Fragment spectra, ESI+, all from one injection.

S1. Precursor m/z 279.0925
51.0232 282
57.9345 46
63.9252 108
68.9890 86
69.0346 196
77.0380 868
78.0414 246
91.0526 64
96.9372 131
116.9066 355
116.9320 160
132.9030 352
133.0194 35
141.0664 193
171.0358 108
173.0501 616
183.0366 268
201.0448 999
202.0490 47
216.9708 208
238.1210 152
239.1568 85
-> [M+H]+ of C18H15OP: Triphenylphosphine oxide, O=P(c1ccccc1)(c1ccccc1)c1ccccc1. RT = 14.8 min

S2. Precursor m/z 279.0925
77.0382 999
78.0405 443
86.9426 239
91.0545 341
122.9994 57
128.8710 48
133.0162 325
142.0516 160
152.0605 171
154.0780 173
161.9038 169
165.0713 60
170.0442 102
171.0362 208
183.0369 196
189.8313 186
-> Ion formula C18H16OP+; adduct and structure open. RT = 14.8 min

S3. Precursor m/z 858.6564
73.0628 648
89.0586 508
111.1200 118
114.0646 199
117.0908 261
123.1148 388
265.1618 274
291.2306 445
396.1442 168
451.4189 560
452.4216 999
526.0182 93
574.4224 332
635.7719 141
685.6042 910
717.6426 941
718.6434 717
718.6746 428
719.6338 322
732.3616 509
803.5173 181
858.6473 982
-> Low-mass fragments fit 117.0908 C6H13O2+, 89.0586 C4H9O2+. RT = 14.8 min

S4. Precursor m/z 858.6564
81.0701 240 C6H9+
85.1009 320 C6H13+
95.0861 168 C7H11+
97.1015 231 C7H13+
109.1003 293 C8H13+
123.1148 134
124.0777 364
125.1321 179 C9H17+
137.1312 350 C10H17+
149.1274 86
177.1618 372
184.0700 370
215.1802 114
239.2332 247
249.2193 162 C17H29O+
251.2332 109
278.2492 113
354.3689 153
377.3766 89 C26H49O+
382.8545 101
403.0805 123
433.4041 139 C29H53O2+
440.8827 422
451.4129 999 C29H55O3+
452.4149 532
453.4250 231
465.4319 135 C33H55N+•
479.7845 76
510.4207 97
571.8985 215
670.1655 161
677.5031 97
685.5640 179
717.6381 721 C46H85O5+
718.6304 187 C45H84NO5+
776.8658 76
-> Ion formula probably C48H93NO9P+. Class: Glycerophospholipids. RT = 14.8 min

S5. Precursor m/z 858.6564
55.0541 934 C4H7+
57.0699 772 C4H9+
67.0534 999 C5H7+
69.0687 738 C5H9+
71.0859 652 C5H11+
80.0541 667
81.0689 306 C6H9+
84.0892 528
86.0965 802 C5H12N+
89.0582 539
91.0562 202
93.0676 465
95.0867 249
97.1004 398 C7H13+
109.0999 227 C8H13+
118.0837 224
121.0992 105
133.0846 218
135.0793 151 C9H11O+
137.0940 290
151.1466 782 C11H19+
184.0729 296 C5H15NO4P+
186.2336 140
235.2080 51
292.2355 509
360.0103 89
422.4208 756
475.3339 224
722.6288 94 C44H84NO6+
-> Tentatively the lipid PS O-42:2 (C48H92NO9P, [M+H]+). This scan alone may not settle the call. RT = 14.8 min

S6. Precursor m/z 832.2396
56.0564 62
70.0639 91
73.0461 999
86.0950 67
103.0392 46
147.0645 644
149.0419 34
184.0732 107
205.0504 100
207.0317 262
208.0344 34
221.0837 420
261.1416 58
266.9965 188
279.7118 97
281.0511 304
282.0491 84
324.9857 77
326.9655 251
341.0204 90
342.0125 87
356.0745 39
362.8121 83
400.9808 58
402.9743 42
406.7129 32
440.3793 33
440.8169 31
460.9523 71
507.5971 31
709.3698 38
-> Reads as siloxane background ion. RT = 14.8 min

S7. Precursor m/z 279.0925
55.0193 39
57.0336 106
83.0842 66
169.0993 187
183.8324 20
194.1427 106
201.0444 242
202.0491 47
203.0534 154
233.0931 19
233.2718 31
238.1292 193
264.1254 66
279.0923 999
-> Ion formula probably C18H16OP+. RT = 14.8 min

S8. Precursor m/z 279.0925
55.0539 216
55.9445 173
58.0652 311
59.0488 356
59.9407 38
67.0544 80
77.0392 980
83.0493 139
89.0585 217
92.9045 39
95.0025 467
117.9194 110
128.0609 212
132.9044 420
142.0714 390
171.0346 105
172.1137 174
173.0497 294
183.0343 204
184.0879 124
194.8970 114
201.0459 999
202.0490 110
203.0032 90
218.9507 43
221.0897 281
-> Likely Triphenylphosphine oxide, O=P(c1ccccc1)(c1ccccc1)c1ccccc1 (C18H15OP, [M+H]+). RT = 14.8 min

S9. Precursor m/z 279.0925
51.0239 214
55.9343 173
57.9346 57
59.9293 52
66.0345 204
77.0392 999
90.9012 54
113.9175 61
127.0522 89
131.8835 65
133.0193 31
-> Ion formula C18H16OP+; adduct and structure open. This scan alone may not settle the call. RT = 14.8 min

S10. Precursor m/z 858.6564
190.1225 33
249.2196 227 C17H29O+
249.8449 59
420.4276 95
451.4154 469 C32H53N+•
452.4171 165
476.9571 254
677.4618 109
678.7938 193
685.6093 75 C45H81O4+
717.6376 305 C46H85O5+
717.7607 70
718.6429 999 C42H89NO5P+
719.6436 154
720.6497 107
776.9794 144
777.0208 89
828.8076 325
829.9908 173
858.6572 808 C48H93NO9P+ precursor
-> Tentatively the lipid PS O-42:2 (C48H92NO9P, [M+H]+). This scan alone may not settle the call. RT = 14.8 min

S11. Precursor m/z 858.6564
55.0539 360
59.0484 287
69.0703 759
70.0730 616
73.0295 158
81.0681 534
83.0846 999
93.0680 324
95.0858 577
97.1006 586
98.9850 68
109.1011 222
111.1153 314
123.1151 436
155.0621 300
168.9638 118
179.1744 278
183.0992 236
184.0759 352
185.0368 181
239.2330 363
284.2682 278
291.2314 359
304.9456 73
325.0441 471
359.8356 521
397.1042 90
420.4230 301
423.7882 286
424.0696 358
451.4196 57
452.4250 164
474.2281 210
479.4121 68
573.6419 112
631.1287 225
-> Tentatively the lipid PS O-42:2 (C48H92NO9P, [M+H]+). RT = 14.8 min

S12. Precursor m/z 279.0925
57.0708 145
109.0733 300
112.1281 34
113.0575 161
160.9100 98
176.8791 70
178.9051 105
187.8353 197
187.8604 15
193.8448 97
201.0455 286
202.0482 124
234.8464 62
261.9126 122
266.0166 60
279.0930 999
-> Ion formula probably C18H16OP+. RT = 14.8 min

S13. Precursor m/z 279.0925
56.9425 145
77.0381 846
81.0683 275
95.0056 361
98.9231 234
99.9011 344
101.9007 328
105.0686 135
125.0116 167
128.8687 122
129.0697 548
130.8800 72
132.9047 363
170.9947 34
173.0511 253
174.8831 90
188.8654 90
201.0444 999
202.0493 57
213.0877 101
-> Ion formula C18H16OP+; adduct and structure open. RT = 14.8 min

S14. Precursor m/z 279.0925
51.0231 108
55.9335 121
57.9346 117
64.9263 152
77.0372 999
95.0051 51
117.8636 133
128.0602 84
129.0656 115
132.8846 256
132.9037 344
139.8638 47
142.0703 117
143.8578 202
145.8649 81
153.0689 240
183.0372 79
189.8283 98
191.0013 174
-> Ion formula probably C18H16OP+. Some main peaks are unassigned, so the spectrum may be mixed. RT = 14.8 min

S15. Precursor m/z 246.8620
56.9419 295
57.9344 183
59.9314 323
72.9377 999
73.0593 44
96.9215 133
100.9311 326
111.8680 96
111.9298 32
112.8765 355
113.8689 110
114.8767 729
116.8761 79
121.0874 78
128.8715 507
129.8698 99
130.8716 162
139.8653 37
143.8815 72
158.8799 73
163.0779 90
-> Reads as inorganic or metal-containing ion. RT = 14.8 min

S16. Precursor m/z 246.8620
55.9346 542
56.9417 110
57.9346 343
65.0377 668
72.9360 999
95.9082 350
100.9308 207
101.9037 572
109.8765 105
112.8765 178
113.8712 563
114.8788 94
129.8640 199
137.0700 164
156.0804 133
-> Reads as inorganic or metal-containing ion. RT = 14.8 min

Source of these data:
Organism or sample type: Tunicata
Acquired on: 6545 Q-TOF LC/MS
Preparation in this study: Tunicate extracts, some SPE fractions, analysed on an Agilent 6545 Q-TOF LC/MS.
Method: Agilent 6545 Q-TOF LC/MS
Material: tunicate
Project: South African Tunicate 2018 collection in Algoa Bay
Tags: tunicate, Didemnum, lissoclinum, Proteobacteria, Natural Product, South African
